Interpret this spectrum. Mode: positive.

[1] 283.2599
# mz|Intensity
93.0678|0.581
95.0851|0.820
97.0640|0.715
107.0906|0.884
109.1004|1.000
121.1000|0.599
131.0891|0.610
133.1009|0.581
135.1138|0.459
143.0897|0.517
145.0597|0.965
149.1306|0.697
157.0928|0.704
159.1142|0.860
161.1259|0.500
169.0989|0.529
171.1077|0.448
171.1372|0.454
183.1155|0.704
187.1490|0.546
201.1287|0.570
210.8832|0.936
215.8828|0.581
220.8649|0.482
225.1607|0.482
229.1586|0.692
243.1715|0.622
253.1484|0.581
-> Best ion formula, uncertain: C18H35O2+. This scan alone may not settle the call. Much of the strong signal is not assigned to this ion. RT = 6.7 min

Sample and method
Acquired on: maXis
Run details: method: aqueous extract, maXis; run type: blank
Dataset: Human dataset
Tags: Human, Gastrointestinal tract
Accession: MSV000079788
